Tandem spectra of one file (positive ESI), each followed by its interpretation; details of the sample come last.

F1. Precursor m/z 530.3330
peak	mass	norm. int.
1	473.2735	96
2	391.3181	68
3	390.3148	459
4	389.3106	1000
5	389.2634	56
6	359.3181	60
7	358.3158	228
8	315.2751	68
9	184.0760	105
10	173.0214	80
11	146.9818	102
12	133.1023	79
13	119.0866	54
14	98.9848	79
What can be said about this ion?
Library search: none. No confident formula. Low-mass fragments fit 133.1023 C10H13+, 119.0866 C9H11+. Elutes at 6.6 min.

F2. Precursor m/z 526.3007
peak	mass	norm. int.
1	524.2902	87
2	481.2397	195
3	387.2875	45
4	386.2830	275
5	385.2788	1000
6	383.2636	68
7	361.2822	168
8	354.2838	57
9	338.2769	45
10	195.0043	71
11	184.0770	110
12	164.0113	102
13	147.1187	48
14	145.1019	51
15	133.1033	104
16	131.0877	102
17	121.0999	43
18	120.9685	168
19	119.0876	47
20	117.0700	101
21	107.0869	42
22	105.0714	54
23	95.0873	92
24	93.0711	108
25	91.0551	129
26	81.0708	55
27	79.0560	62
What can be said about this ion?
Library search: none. No confident formula. Low-mass fragments fit 145.1019 C11H13+, 117.0700 C9H9+, 93.0711 C7H9+, 91.0551 C7H7+, 81.0708 C6H9+. Elutes at 6.2 min.

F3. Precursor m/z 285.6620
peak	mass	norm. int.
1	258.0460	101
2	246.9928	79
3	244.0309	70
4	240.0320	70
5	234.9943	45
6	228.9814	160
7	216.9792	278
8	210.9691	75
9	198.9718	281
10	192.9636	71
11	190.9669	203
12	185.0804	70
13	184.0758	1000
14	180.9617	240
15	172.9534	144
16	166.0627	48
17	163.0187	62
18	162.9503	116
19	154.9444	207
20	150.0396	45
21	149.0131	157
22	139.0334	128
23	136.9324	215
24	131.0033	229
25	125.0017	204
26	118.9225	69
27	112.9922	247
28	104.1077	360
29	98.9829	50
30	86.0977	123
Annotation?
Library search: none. No confident formula. Elutes at 6.5 min.

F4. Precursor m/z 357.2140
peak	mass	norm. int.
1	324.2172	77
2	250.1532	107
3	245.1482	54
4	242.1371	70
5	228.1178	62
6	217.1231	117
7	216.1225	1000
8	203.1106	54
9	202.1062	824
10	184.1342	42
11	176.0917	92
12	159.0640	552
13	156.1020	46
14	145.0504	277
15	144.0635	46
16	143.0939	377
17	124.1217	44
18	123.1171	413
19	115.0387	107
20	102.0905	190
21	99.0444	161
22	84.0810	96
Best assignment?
Probably not a sample metabolite as such: magnesium adduct ion, MgC17H34N2O2Cl+. Elutes at 3.4 min.

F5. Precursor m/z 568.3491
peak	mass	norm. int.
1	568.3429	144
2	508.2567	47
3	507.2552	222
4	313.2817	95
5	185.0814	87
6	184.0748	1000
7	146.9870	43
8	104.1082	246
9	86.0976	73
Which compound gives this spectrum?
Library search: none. No confident formula. Low-mass fragments fit 104.1082 C5H14NO+, 86.0976 C5H12N+. Elutes at 6.3 min.

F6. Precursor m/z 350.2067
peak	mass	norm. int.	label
1	324.2161	64
2	250.1537	89	C13H20N3O2+
3	245.1513	61	C11H21N2O4+
4	228.1228	84	C11H18NO4+
5	227.1369	42
6	216.1229	584	C10H18NO4+
7	203.1092	62
8	202.1064	1000	C9H16NO4+
9	164.1063	41	C10H14NO+
10	159.0650	309	C7H11O4+
11	156.1022	120	C8H14NO2+
12	146.0526	68
13	145.0484	517
14	144.0637	51
15	143.0934	514
16	124.0757	51	C7H10NO+
17	123.1169	385	C9H15+
18	120.0789	81
19	115.0684	53
20	115.0391	99	C5H7O3+
21	102.0907	131	C5H12NO+
22	99.0450	152	C5H7O2+
23	95.0865	68	C7H11+
24	84.0810	69	C5H10N+
25	81.0689	98	C6H9+
What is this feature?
Ion formula probably C18H28N3O4+. A better scan would help confirm this. Elutes at 3.1 min.
Structure candidates for C18H27N3O4 [M+H]+, most likely first: Leu-Ala-Phe, CC(C)CC(N)C(=O)NC(C)C(=O)NC(Cc1ccccc1)C(=O)O, p=5% | Phe-Ala-Ile, CCC(C)C(NC(=O)C(C)NC(=O)C(N)Cc1ccccc1)C(=O)O, p=5% | Phe-Ile-Ala, CCC(C)C(NC(=O)C(N)Cc1ccccc1)C(=O)NC(C)C(=O)O, p=4% | Ala-Phe-Leu, CC(C)CC(NC(=O)C(Cc1ccccc1)NC(=O)C(C)N)C(=O)O, p=3% | Phe-Leu-Ala, CC(C)CC(NC(=O)C(N)Cc1ccccc1)C(=O)NC(C)C(=O)O, p=3% | other, p=80%

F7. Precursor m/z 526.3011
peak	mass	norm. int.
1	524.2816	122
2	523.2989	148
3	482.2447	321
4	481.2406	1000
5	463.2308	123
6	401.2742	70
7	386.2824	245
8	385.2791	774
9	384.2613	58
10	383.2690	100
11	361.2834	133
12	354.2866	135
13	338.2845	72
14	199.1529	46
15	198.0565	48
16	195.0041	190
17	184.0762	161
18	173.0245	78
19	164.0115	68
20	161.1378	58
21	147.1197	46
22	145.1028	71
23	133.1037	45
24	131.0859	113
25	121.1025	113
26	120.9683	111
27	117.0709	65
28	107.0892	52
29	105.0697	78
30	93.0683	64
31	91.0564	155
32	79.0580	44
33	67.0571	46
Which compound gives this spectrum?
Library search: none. No confident formula. Low-mass fragments fit 131.0859 C10H11+, 117.0709 C9H9+, 105.0697 C8H9+. Elutes at 6.2 min.

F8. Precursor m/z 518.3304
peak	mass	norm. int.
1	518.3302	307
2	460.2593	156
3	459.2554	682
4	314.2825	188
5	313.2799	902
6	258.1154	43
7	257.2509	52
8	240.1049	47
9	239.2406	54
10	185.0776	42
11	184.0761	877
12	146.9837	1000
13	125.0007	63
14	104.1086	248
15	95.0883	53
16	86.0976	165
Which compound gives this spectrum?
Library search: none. No confident formula. Precursor loses C3H9N to 459.2554. Low-mass fragments fit 86.0976 C5H12N+. Elutes at 6.3 min.

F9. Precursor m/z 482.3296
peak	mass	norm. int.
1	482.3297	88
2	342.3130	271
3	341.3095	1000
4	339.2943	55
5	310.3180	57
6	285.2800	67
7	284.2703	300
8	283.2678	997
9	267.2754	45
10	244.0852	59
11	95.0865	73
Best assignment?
Ion formula probably C27H48NO4S+. This spectrum alone may not be enough to confirm it. Elutes at 6.9 min.

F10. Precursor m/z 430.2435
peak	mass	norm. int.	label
1	430.2397	101	precursor
2	242.1373	97
3	217.1258	157
4	216.1224	1000	C10H18NO4+
5	202.1071	51	C9H16NO4+
6	159.0641	288
7	123.1159	208	C9H15+
8	115.0381	80	C5H7O3+
9	102.0916	46	C5H12NO+
10	99.0438	57	C5H7O2+
Identity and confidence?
[M+H]+ of C21H35NO8, probably COC(=O)CCC(=O)OCCN1C(C)(C)CC(OC(=O)CCC(=O)OC)CC1(C)C. Likely class: Carboxylic acids and derivatives. Elutes at 3.4 min.
Structure candidates for C21H35NO8 [M+H]+, most likely first: COC(=O)CCC(=O)OCCN1C(C)(C)CC(OC(=O)CCC(=O)OC)CC1(C)C, p=78% | other, p=22%

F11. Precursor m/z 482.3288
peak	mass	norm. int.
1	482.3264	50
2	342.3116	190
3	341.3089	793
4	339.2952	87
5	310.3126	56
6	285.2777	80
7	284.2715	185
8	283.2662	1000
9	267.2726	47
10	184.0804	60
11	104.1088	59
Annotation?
Ion formula probably C27H48NO4S+. This spectrum alone may not be enough to confirm it. Elutes at 6.9 min.

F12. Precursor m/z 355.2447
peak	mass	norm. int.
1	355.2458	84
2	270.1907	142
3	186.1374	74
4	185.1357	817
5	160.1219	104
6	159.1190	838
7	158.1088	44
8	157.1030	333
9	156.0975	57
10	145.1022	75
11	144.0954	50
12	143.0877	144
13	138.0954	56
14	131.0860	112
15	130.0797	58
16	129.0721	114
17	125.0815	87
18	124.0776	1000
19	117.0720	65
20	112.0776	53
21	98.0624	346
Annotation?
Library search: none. No confident formula. Low-mass fragments fit 145.1022 C11H13+, 131.0860 C10H11+. Elutes at 5.1 min.

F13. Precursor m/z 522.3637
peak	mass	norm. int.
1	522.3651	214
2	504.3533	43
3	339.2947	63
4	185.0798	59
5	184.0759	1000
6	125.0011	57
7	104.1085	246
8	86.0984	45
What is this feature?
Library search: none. Candidate ion formulas, none certain: C26H52NO9+ (score 0.79, explains 63%). Top candidate: [M+H]+ of C26H51NO9. Under C26H52NO9+: main product ions: 504.3533 C26H50NO8+, 184.0759 C12H10NO+. Elutes at 6.6 min.

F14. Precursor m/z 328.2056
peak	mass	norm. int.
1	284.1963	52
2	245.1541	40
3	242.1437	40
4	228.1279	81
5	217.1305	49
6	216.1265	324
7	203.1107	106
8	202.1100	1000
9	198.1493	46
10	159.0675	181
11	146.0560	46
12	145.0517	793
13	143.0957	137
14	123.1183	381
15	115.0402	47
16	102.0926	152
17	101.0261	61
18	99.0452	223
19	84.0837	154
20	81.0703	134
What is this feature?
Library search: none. No confident formula. Low-mass fragments fit 102.0926 C5H12NO+, 99.0452 C5H7O2+, 81.0703 C6H9+. Elutes at 3.2 min.

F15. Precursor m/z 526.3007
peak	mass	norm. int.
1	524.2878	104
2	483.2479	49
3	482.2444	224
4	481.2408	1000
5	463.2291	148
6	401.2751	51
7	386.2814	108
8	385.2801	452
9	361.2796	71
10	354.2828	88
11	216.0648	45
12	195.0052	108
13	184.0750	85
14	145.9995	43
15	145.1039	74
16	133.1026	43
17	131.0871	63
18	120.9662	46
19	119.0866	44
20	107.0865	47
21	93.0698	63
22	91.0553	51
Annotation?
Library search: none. No confident formula. Precursor loses C2H7N to 481.2408, C2H8NO4P to 385.2801. Low-mass fragments fit 93.0698 C7H9+, 91.0553 C7H7+. Elutes at 6.2 min.

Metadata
Source: Mus musculus
MS platform: impact
Preparation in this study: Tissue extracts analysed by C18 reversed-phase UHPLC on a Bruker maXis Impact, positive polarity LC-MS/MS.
Method: C18 RP-UHPLC positive maXis Impact
Material: cervix
